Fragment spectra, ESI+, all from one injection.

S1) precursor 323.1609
85.0292 13 C4H5O2+
96.0815 12 C6H10N+
122.0603 24 C7H8NO+
140.0707 38 C7H10NO2+
142.0866 18 C7H12NO2+
186.0761 14 C8H12NO4+
242.1178 10 C15H16NO2+
260.1295 7 C15H18NO3+
287.1042 6
287.1403 10 C16H19N2O3+
288.1243 8 C16H18NO4+
305.1142 14
305.1504 27 C16H21N2O4+
323.1615 100 precursor
What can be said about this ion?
Ion formula probably C16H23N2O5+. RT 68 s.

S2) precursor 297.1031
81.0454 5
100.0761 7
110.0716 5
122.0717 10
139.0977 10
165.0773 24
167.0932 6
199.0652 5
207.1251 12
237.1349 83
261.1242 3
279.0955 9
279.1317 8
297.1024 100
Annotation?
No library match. Formula candidates: C12H17N4O3S+ (score 0.11, explains 80%). By mass alone: 81.0454 C4H5N2+. RT 70 s.

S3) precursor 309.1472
126.0553 2 C6H8NO2+
207.1128 8 C11H15N2O2+
219.1126 2 C12H15N2O2+
237.1236 11 C12H17N2O3+
247.1082 2 C13H15N2O3+
248.1153 6 C13H16N2O3+•
249.1235 6 C13H17N2O3+
263.1396 1 C14H19N2O3+
273.1229 3 C15H17N2O3+
279.1442 2
291.0980 4
291.1335 26 C15H19N2O4+
291.1670 2
309.1447 100 precursor
What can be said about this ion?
Ion formula probably C15H21N2O5+. RT 72 s.

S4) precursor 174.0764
82.0296 4 C4H4NO+
86.0607 4
88.0764 4
96.0449 8 C5H6NO+
100.0399 49 C4H6NO2+
114.0554 13 C5H8NO2+
118.0504 3
128.0709 8 C6H10NO2+
132.0658 100 C5H10NO3+
142.0501 32 C6H8NO3+
148.9771 3
156.0654 5 C7H10NO3+
156.1025 3
174.0759 10 precursor
What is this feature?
Ion C7H12NO4+, likely [M+H]+ of C7H11NO4; structure open. RT 73 s.

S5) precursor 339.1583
122.0722 1
207.1129 2 C11H15N2O2+
213.0557 1
257.1286 3 C15H17N2O2+
275.1390 5 C15H19N2O3+
277.1550 1
285.1232 3 C16H17N2O3+
293.1499 3 C15H21N2O4+
303.1008 2
303.1340 11 C16H19N2O4+
319.6785 1
321.1101 3
321.1449 41 C16H21N2O5+
339.1555 100 precursor
What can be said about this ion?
Ion C16H23N2O6+, likely [M+H]+ of C16H22N2O6; structure open. RT 76 s.

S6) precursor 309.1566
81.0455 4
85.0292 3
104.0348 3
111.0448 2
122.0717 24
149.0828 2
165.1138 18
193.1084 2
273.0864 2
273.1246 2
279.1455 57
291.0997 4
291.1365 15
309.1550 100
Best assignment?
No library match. Formula candidates: C14H21N4O4+ (score 0.10, explains 74%). Neutral losses: CH2O to 279.1455. By mass alone: 104.0348 C3H6NO3+, 85.0292 C4H5O2+, 81.0455 C4H5N2+. RT 76 s.

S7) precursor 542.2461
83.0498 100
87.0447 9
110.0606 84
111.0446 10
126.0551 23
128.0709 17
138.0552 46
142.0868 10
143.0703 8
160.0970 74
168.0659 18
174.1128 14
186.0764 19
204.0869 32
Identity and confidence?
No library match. Formula candidates: C22H40NO14+ (score 0.20, explains 100%); C26H40NO9S+ (score 0.17, explains 100%). By mass alone: 87.0447 C4H7O2+. RT 78 s.

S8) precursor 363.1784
134.0603 26 C8H8NO+
135.0446 13 C8H7O2+
151.0867 12 C8H11N2O+
152.0708 12 C8H10NO2+
161.0712 22 C9H9N2O+
162.0551 16 C9H8NO2+
176.0708 36 C10H10NO2+
193.0975 83 C10H13N2O2+
194.0814 79 C10H12NO3+
203.0815 19
235.1080 100 C12H15N2O3+
236.0918 11 C12H14NO4+
295.1290 57 C14H19N2O5+
345.1677 17 C15H25N2O7+
Best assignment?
Ion C15H27N2O8+, likely [M+H]+ of C15H26N2O8; structure open. RT 92 s.
Structure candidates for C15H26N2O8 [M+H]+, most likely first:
- COC(=O)C1(OC)CC(O)C(NC(C)=O)C(C(NC(C)=O)C(C)O)O1 (in silico), p=0.13
- something else, p=0.87

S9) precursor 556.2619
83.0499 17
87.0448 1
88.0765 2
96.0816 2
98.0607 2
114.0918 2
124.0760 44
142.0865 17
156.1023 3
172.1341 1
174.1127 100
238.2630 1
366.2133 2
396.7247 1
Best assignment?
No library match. Formula candidates: C23H42NO14+ (score 0.25, explains 92%). RT 110 s.

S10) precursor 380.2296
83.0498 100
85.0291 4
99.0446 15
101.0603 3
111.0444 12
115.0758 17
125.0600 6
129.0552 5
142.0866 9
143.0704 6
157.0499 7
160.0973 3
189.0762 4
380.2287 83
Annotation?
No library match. Formula candidates: C17H34NO8+ (score 0.41, explains 89%). RT 110 s.

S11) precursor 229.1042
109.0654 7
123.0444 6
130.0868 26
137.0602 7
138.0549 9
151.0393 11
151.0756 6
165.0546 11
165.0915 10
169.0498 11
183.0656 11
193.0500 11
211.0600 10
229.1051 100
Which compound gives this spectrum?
Ion formula C9H18NaO5+; adduct and structure open. Another ion of the same compound would help confirm this. RT 126 s.

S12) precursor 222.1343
91.0549 25 C7H7+
95.0498 43 C6H7O+
97.0656 2
99.0810 4 C6H11O+
127.0757 60 C7H11O2+
130.0866 7
141.0546 2
155.0705 100 C8H11O3+
173.0809 3
Best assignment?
Ion formula probably C9H20NO5+. Another ion of the same compound would help confirm this. RT 129 s.

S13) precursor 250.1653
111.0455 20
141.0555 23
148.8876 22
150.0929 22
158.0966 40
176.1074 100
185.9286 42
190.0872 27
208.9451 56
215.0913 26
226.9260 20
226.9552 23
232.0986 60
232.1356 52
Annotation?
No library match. No confident formula. RT 130 s.

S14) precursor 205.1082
85.0655 3
95.0498 100 C6H7O+
97.0655 4 C6H9O+
99.0810 12 C6H11O+
105.9353 2
109.0652 2
113.0602 2
127.0757 92 C7H11O2+
128.9511 5
146.0603 3
146.9618 2
155.0706 38 C8H11O3+
163.9406 9
188.0709 2
Which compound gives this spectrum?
Ion C9H17O5+, likely [M+H]+ of C9H16O5; structure open. RT 130 s.

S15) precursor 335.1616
108.0811 5 C7H10N+
189.1026 4 C11H13N2O+
214.0901 7
229.1339 10 C14H17N2O+
232.1004 6
257.1290 16 C15H17N2O2+
260.0956 5
285.1238 22 C16H17N2O3+
289.1200 3
289.1548 9 C16H21N2O3+
303.1337 6 C16H19N2O4+
317.1133 8
317.1494 76 C17H21N2O4+
335.1605 100 precursor
What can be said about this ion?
Ion C17H23N2O5+, likely [M+H]+ of C17H22N2O5; structure open. RT 137 s.

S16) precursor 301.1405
122.0603 35 C7H8NO+
124.0397 69 C6H6NO2+
124.0758 26 C7H10NO+
126.0555 17 C6H8NO2+
138.0553 35 C7H8NO2+
139.0870 19 C7H11N2O+
150.0557 27 C8H8NO2+
151.0393 17 C8H7O3+
156.1023 100 C8H14NO2+
168.0659 61 C8H10NO3+
182.0820 17 C9H12NO3+
183.0650 29 C9H11O4+
227.1031 51 C10H15N2O4+
269.1136 49 C12H17N2O5+
Annotation?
Ion C13H21N2O6+, likely [M+H]+ of C13H20N2O6; structure open. RT 137 s.

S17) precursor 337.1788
96.0814 51 C6H10N+
122.0605 36 C7H8NO+
140.0710 6 C7H10NO2+
156.1022 16 C8H14NO2+
164.0705 7 C9H10NO2+
198.1124 7 C10H16NO3+
242.1179 19 C15H16NO2+
274.1440 22 C16H20NO3+
287.1380 12
292.1549 22 C16H22NO4+
302.1388 11 C17H20NO4+
319.1290 8
319.1651 14 C17H23N2O4+
337.1769 100 precursor
Best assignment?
Ion formula probably C17H25N2O5+. RT 139 s.

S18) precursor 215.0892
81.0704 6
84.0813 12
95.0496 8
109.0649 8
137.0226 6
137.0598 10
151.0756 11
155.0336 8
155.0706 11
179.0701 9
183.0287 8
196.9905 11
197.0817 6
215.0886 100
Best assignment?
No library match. No confident formula. By mass alone: 84.0813 C5H10N+. Commonly read as 84.0813 (lysine or pipecolate immonium), though other structures fit. RT 141 s.

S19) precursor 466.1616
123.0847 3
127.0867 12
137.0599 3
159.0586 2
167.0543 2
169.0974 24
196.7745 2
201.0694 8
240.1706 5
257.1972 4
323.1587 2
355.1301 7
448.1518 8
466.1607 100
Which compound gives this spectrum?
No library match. Formula candidates: C19H29N3NaO7S+ (score 0.37, explains 84%). Neutral losses: H2O to 448.1518. RT 144 s.

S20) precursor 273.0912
86.9905 7 C3H3OS+
95.0497 5 C6H7O+
100.1127 4 C6H14N+
119.0165 36 C4H7O2S+
138.0552 100 C7H8NO2+
167.0704 3
170.0272 7 C7H8NO2S+
198.0222 6 C8H8NO3S+
213.0699 5 C9H13N2O2S+
213.1028 6
230.0483 13 C9H12NO4S+
238.1069 5
256.0631 6
273.0913 32 precursor
Which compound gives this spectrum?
Ion C11H17N2O4S+, likely [M+H]+ of C11H16N2O4S; structure open. RT 145 s.

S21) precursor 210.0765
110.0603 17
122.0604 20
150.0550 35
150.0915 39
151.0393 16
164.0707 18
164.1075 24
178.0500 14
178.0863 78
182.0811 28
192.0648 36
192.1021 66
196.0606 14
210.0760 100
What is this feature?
Ion formula C10H12NO4+; adduct and structure open. RT 150 s.

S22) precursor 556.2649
83.0498 9 C5H7O+
84.0452 9 C4H6NO+
84.0813 16 C5H10N+
88.0763 10 C4H10NO+
98.0606 100 C5H8NO+
116.0711 39 C5H10NO2+
118.0866 14 C5H12NO2+
138.0549 8 C7H8NO2+
142.0866 62 C7H12NO2+
156.1026 10 C8H14NO2+
160.0969 31 C7H14NO3+
174.1127 87 C8H16NO3+
188.1289 10 C9H18NO3+
246.1338 23 C11H20NO5+
Which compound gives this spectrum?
Ion C23H42NO14+, likely [M+H]+ of C23H41NO14; structure open. Likely class: Organooxygen compounds. RT 154 s.

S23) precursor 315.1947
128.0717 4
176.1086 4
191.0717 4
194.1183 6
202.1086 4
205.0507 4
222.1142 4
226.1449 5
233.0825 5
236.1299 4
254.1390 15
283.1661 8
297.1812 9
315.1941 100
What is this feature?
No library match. No confident formula. RT 154 s.

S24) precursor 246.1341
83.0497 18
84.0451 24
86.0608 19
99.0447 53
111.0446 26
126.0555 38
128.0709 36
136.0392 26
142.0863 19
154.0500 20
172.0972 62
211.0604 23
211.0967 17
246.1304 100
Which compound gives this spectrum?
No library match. Formula candidates: C11H20NO5+ (score 0.84, explains 77%). The first would be C11H19NO5 as [M+H]+. If C11H20NO5+: peaks explained: 211.0967 C11H15O4+, 172.0972 C8H14NO3+, 142.0863 C7H12NO2+, 128.0709 C6H10NO2+, 126.0555 C6H8NO2+, 111.0446 C6H7O2+, 99.0447 C5H7O2+, 86.0608 C4H8NO+, 84.0451 C4H6NO+, 83.0497 C5H7O+. Neutral losses: H2O + NH3 to 211.0967. RT 154 s.

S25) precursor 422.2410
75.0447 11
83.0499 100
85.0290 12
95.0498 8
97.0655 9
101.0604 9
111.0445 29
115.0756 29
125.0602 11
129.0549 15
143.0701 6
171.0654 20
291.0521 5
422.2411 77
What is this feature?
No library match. Formula candidates: C19H36NO9+ (score 0.16, explains 90%). By mass alone: 85.0290 C4H5O2+, 75.0447 C3H7O2+. RT 155 s.

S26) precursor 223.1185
75.0448 4
87.0447 8 C4H7O2+
89.0604 10 C4H9O2+
99.0446 13 C5H7O2+
101.0603 42 C5H9O2+
103.0759 7 C5H11O2+
117.0550 100 C5H9O3+
127.0395 6 C6H7O3+
131.0705 6 C6H11O3+
149.0600 4
163.0976 4
177.0900 3
205.0135 4
205.1065 8
What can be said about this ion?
Ion formula probably C9H19O6+. RT 157 s.

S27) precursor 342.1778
75.0447 7 C3H7O2+
85.0290 10 C4H5O2+
87.0447 24 C4H7O2+
97.0290 21 C5H5O2+
99.0446 11 C5H7O2+
101.0603 100 C5H9O2+
111.0446 36 C6H7O2+
129.0550 11 C6H9O3+
143.0343 7 C6H7O4+
143.0704 16 C7H11O3+
211.0602 17 C10H11O5+
243.0856 18
307.0816 8
307.1201 6
Identity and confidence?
Ion C13H28NO9+, likely [M+NH4]+ of C13H24O9; structure open. Likely class: Organooxygen compounds. RT 158 s.

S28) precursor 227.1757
83.0863 4
100.1126 100 C6H14N+
109.0655 4
121.0654 4 C8H9O+
135.0806 5 C9H11O+
149.0600 5
163.0754 6
167.0702 7
181.0861 6
192.0660 4
195.0473 7
209.0801 6
209.1652 30 C12H21N2O+
227.1749 45 precursor
Identity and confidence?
Ion C12H23N2O2+, likely [M+H]+ of C12H22N2O2; structure open. This scan alone may not settle the call. RT 160 s.

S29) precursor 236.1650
84.0815 3
91.0549 93 C7H7+
101.0603 75 C5H9O2+
144.1022 22 C7H14NO2+
162.0551 4
166.0502 3
176.0716 2
190.0874 2
204.1030 2
218.0460 2
218.0811 5
218.1187 4
222.0633 2
236.1649 100 precursor
Identity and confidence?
Ion formula C14H22NO2+; adduct and structure open. RT 160 s.
Structure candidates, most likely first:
- benzyl-(4-methoxy-4-oxobutyl)-dimethylazanium, COC(=O)CCC[N+](C)(C)Cc1ccccc1 as [M]+, p=0.24
- 5-(1-phenylpropan-2-ylamino)pentanoic acid, CC(Cc1ccccc1)NCCCCC(=O)O as [M+H]+, p=0.05
- something else, p=0.71

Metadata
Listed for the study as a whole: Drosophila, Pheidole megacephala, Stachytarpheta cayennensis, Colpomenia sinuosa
Acquired on: Q Exactive
Extract: methanol (100%)
Latitude and longitude as deposited: 21.64 N, 158.06 W
Material: seawater dissolved organic matter
Method: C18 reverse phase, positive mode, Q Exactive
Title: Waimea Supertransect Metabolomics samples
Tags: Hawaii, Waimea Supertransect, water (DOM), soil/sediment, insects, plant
